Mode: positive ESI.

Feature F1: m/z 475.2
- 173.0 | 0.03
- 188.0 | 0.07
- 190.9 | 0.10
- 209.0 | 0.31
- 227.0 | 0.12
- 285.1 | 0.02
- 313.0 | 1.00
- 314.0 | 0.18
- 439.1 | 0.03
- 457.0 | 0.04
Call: Tentative composition C22H35O11+. This spectrum alone may not be enough to confirm it. The spectrum may be mixed. tR 1933 s. CE 35.

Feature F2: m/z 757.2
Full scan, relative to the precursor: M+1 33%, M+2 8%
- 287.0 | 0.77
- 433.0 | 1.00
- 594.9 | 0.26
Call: The ion is C33H41O20+. This scan alone may not settle the call. tR 1750 s. CE 35.

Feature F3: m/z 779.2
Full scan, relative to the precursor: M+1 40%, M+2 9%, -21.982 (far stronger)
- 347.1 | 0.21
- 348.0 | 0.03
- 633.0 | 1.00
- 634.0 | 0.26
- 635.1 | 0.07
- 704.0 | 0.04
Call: The ion is C33H40NaO20+. Another ion of the same compound would help confirm this. tR 1747 s. CE 35.

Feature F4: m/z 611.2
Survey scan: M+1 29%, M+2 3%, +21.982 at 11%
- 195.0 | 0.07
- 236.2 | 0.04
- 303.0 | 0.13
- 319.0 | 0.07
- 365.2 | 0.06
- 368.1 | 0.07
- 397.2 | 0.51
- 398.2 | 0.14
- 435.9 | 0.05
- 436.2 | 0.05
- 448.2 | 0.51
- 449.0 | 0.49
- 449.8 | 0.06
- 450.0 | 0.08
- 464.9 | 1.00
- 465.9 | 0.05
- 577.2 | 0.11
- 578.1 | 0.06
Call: The ion is C27H31O16+. This scan alone may not settle the call. tR 1902 s. CE 35.

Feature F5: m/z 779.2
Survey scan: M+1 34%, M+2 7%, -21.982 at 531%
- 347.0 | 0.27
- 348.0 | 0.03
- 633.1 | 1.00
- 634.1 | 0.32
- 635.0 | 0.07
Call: Likely formula C33H40O20 ([M+Na]+, ion C33H40NaO20+). Another ion of the same compound would help confirm this. Confidence 0.72. tR 1759 s. CE 35.

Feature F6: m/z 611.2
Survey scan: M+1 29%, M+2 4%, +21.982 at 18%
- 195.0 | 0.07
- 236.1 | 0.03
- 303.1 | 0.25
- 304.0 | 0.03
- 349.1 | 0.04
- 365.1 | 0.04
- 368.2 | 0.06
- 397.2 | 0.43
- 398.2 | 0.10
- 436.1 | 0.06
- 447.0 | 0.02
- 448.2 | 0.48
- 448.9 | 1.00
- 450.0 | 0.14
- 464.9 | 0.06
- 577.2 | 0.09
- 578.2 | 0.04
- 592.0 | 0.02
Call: The ion is C27H31O16+. This scan alone may not settle the call. tR 1896 s. CE 35.

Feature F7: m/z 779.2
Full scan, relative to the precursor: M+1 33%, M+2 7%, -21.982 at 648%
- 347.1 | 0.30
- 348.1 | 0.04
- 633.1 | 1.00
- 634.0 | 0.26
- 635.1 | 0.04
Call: The ion is C33H40NaO20+. Another ion of the same compound would help confirm this. tR 1739 s. CE 35.

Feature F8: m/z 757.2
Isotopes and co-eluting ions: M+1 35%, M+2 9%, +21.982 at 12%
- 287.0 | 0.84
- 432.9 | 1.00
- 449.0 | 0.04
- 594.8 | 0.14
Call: The ion is C33H41O20+. This scan alone may not settle the call. tR 1738 s. CE 35.

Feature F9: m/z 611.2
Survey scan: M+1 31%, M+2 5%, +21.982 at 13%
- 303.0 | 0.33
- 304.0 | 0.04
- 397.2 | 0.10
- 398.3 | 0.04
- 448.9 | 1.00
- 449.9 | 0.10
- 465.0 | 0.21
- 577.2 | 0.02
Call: Tentative composition C27H31O16+. This scan alone may not settle the call. tR 1908 s. CE 35.

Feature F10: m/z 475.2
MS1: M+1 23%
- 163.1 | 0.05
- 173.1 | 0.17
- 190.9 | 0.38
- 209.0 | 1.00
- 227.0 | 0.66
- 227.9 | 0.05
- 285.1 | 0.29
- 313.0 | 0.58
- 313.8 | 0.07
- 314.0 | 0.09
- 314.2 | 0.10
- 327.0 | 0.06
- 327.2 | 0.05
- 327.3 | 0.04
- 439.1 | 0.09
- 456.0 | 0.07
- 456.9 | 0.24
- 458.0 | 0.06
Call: Tentative composition C22H35O11+. This spectrum alone may not be enough to confirm it. Confidence 0.61. tR 1939 s. CE 35.

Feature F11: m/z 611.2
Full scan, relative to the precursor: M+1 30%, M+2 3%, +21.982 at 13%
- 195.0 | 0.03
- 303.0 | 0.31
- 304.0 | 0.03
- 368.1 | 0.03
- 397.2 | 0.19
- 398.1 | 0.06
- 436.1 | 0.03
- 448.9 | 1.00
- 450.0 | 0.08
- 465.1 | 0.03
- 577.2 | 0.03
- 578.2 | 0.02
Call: Tentative composition C27H31O16+. This scan alone may not settle the call. tR 1920 s. CE 35.

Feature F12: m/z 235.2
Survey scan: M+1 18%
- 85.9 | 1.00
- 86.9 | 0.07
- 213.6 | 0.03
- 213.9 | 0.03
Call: Tentative composition C14H23N2O+. This spectrum alone may not be enough to confirm it. tR 1779 s. CE 35.

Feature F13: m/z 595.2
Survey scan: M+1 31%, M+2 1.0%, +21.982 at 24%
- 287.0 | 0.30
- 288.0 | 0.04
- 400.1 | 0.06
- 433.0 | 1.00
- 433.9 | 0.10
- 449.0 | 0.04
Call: The ion is C27H31O15+. This scan alone may not settle the call. tR 1984 s. CE 35.

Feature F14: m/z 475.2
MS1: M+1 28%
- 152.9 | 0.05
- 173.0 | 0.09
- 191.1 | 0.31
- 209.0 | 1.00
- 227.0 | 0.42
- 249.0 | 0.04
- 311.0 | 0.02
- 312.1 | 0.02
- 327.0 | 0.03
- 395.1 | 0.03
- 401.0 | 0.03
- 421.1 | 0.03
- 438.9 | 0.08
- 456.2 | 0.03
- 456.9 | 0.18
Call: Tentative composition C22H35O11+. This spectrum alone may not be enough to confirm it. tR 1906 s. CE 35.

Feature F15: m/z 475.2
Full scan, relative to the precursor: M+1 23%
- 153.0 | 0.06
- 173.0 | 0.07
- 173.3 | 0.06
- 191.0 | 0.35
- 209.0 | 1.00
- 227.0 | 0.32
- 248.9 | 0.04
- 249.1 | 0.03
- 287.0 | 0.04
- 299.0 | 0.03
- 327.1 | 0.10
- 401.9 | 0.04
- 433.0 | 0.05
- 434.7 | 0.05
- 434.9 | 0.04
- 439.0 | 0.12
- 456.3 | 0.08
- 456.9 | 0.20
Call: Tentative composition C22H35O11+. This spectrum alone may not be enough to confirm it. tR 1952 s. CE 35.

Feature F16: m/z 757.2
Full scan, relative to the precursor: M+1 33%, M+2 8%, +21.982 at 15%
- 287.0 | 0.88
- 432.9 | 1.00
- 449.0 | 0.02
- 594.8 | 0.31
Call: The ion is C33H41O20+. This scan alone may not settle the call. tR 1756 s. CE 35.

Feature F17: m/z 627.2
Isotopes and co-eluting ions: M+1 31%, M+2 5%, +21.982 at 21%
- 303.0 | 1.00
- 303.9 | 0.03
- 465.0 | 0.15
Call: The ion is C27H31O17+. This scan alone may not settle the call. tR 1973 s. CE 35.

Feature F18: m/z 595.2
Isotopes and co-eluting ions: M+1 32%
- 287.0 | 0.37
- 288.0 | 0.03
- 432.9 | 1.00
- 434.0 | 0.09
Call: Tentative composition C27H31O15+. This spectrum alone may not be enough to confirm it. tR 1752 s. CE 35.

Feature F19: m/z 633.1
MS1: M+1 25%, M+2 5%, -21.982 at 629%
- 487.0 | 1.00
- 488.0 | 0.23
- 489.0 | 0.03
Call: Tentative composition C27H30NaO16+. Another ion of the same compound would help confirm this. Confidence 0.84. tR 1892 s. CE 35.

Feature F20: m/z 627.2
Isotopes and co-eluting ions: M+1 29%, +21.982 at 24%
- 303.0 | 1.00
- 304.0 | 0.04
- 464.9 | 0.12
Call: The ion is C27H31O17+. This scan alone may not settle the call. tR 1967 s. CE 35.

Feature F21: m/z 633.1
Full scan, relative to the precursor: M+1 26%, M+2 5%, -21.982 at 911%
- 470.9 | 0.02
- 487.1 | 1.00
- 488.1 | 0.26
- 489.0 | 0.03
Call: Tentatively 3-Glu-7-Rha Quercetin (NMR), CC1OC(Oc2cc(O)c3c(=O)c(OC4OC(CO)C(O)C(O)C4O)c(-c4ccc(O)c(O)c4)oc3c2)C(O)C(O)C1O or a related isomer (C27H30O16, [M+Na]+). Class: Flavonoids. Another ion of the same compound would help confirm this. Confidence 0.60. tR 1915 s. CE 35.

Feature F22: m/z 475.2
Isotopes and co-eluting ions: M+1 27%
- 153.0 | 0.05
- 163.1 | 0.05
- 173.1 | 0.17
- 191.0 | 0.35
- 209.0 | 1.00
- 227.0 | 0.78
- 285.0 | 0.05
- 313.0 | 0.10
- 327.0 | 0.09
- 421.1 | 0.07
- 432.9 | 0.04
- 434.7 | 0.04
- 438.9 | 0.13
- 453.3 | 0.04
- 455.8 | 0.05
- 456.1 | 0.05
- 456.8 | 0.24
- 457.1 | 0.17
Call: Tentative composition C22H35O11+. This spectrum alone may not be enough to confirm it. tR 1946 s. CE 35.

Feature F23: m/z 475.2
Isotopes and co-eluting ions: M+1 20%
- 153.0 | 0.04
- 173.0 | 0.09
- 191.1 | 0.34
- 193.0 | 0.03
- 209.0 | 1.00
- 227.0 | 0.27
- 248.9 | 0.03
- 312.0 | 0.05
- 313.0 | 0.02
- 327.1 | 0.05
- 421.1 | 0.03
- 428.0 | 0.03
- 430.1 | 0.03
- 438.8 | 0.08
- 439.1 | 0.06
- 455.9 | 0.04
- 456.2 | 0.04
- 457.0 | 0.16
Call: Tentative composition C22H35O11+. This spectrum alone may not be enough to confirm it. tR 1887 s. CE 35.

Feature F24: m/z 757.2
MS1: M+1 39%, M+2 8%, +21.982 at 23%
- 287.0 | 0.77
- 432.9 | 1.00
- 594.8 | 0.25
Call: The ion is C33H41O20+. This scan alone may not settle the call. tR 1761 s. CE 35.

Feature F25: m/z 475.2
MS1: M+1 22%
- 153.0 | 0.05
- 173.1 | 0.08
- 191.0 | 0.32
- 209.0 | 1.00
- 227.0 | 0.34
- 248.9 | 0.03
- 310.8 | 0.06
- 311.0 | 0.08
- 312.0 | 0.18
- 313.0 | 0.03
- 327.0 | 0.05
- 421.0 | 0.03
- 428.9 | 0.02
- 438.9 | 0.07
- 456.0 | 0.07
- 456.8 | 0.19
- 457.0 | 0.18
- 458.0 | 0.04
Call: Tentative composition C22H35O11+. This spectrum alone may not be enough to confirm it. tR 1899 s. CE 35.

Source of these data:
Species named by the depositors: Lotus japonicus
Acquired on: LTQ-FT (Thermo Fisher Scientific)
This injection: tissue: stem; organism: Lotus japonicus; ecotype: B-129
Project: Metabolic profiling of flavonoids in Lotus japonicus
